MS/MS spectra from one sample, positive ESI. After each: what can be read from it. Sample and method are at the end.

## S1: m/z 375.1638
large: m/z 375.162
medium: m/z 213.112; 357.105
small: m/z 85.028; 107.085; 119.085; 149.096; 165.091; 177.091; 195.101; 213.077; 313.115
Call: Losses from the precursor: C6H10O5 to 213.112, C6H12O6 to 195.101. By mass alone: 149.096 C10H13O+, 119.085 C9H11+, 107.085 C8H11+. Retention 1.4 min.

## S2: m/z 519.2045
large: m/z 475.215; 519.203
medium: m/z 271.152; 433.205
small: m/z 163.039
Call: Losses from the precursor: CO2 to 475.215, C3H2O3 to 433.205. Retention 2.6 min.

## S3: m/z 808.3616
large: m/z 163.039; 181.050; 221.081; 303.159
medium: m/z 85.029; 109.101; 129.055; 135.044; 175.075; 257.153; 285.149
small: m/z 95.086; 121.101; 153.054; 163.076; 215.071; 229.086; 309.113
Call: By mass alone: 129.055 C6H9O3+, 109.101 C8H13+, 85.029 C4H5O2+. Retention 2.5 min.

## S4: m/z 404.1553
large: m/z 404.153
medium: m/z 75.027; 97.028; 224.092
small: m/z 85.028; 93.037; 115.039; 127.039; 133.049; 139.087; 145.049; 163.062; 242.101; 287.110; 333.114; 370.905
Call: Losses from the precursor: C6H10O5 to 242.101, C6H12O6 to 224.092. By mass alone: 139.087 C7H11N2O+, 127.039 C6H7O3+, 115.039 C5H7O3+, 97.028 C5H5O2+, 85.028 C4H5O2+. Retention 0.6 min.

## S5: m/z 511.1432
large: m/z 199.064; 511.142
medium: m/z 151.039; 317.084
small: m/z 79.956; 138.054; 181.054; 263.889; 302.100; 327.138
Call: Composition C21H28NaO13+; not identified further. Another ion of the same compound would help confirm this. Retention 1.8 min.

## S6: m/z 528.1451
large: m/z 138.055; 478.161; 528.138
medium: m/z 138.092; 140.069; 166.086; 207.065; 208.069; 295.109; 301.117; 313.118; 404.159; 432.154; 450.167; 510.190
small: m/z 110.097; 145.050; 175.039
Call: By mass alone: 145.050 C6H9O4+, 138.092 C8H12NO+, 138.055 C7H8NO2+, 110.097 C7H12N+. Retention 2.4 min.

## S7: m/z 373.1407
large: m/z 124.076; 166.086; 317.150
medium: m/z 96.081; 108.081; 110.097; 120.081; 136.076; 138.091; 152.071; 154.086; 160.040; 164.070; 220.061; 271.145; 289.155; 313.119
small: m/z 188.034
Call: Reads as metal adduct ion. Retention 2.1 min.

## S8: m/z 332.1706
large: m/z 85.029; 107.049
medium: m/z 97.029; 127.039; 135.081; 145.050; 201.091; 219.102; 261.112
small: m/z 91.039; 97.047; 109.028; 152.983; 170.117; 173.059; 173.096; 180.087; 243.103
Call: [M+NH4]+ of C15H22O7; a weak lead is OCCCc1ccc(OC2OC(CO)C(O)C(O)C2O)cc1 or something close to it. Retention 1.3 min.
Peaks: 85.029 C4H5O2+; 91.039 C3H7O3+; 97.029 C5H5O2+; 107.049 C7H7O+; 109.028 C6H5O2+; 127.039 C6H7O3+; 135.081 C9H11O+; 145.050 C6H9O4+; 170.117 C9H16NO2+; 173.059 C11H9O2+; 173.096 C12H13O+; 180.087 C6H14NO5+; 201.091 C13H13O2+; 219.102 C13H15O3+; 261.112 C15H17O4+
Chance of each structure for C15H22O7 [M+NH4]+: 0.12 OCCCc1ccc(OC2OC(CO)C(O)C(O)C2O)cc1; 0.04 OCC1OC(OCCCc2ccc(O)cc2)C(O)C(O)C1O; 0.84 other

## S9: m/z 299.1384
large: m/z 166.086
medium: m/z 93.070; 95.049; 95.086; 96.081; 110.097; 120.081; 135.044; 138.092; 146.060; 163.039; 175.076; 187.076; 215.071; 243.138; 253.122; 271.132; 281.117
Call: Ion C17H19N2O3+, likely [M+H]+ of C17H18N2O3; structure open. A better scan would help confirm this. Retention 2.4 min.
Peaks: 93.070 C7H9+; 95.049 C6H7O+; 95.086 C7H11+; 96.081 C6H10N+; 110.097 C7H12N+; 120.081 C8H10N+; 135.044 C8H7O2+; 138.092 C8H12NO+; 146.060 C9H8NO+; 163.039 C9H7O3+; 166.086 C9H12NO2+; 175.076 C11H11O2+; 187.076 C12H11O2+; 215.071 C13H11O3+; 243.138 C16H19O2+

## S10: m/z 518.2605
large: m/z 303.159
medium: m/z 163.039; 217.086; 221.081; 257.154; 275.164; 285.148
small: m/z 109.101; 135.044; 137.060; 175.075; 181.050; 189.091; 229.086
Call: Ion C24H40NO11+, likely [M+NH4]+ of C24H36O11; structure open. Much of the strong signal is not assigned to this ion. Retention 2.2 min.

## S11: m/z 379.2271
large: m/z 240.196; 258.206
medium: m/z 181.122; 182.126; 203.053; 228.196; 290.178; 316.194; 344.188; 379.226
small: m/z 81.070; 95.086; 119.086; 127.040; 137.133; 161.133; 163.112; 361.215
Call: Ion formula probably C17H35N2O5S+. Retention 2.3 min.
Peaks: 81.070 C6H9+; 95.086 C7H11+; 119.086 C9H11+; 137.133 C10H17+; 161.133 C12H17+; 163.112 C11H15O+; 181.122 C11H17O2+; 203.053 C12H11OS+; 228.196 C13H26NO2+; 240.196 C14H26NO2+; 258.206 C14H28NO3+; 290.178 C14H28NO3S+; 316.194 C16H30NO3S+; 344.188 C17H30NO4S+; 361.215 C17H33N2O4S+; 379.226 precursor

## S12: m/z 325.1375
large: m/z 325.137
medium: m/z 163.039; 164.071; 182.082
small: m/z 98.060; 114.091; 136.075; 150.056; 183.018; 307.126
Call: By mass alone: 114.091 C6H12NO+, 98.060 C5H8NO+. Tentative formulas, best first: C13H22N2NaO6+ (94% of fragment height). Retention 1.1 min.

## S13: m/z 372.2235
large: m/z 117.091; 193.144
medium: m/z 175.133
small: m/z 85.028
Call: Ion formula probably C15H34NO9+. Retention 1.7 min.
Peaks: 85.028 C4H5O2+; 117.091 C6H13O2+; 175.133 C9H19O3+; 193.144 C9H21O4+

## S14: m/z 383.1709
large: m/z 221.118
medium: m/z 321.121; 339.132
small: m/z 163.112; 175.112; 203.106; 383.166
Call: Ion C19H27O8+, likely [M+H]+ of C19H26O8; structure open. Retention 2.4 min.
Peaks: 163.112 C11H15O+; 175.112 C12H15O+; 203.106 C13H15O2+; 221.118 C13H17O3+; 383.166 precursor

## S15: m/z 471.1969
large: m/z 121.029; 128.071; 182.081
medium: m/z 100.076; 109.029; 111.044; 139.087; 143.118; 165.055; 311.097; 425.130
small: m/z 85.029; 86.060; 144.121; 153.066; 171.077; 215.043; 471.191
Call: By mass alone: 153.066 C7H9N2O2+, 143.118 C7H15N2O+, 139.087 C7H11N2O+, 128.071 C6H10NO2+, 111.044 C6H7O2+, 109.029 C6H5O2+, 100.076 C5H10NO+, 86.060 C4H8NO+, 85.029 C4H5O2+. Tentative formulas, best first: C21H31N2O10+ (88% of fragment height). Retention 1.8 min.

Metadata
Source: Cucumis melo
Instrument: Q Exactive
Treatment: Pseudomonas 1606 and 3610 together
Material: leaf 5
Data set: bacterized plants
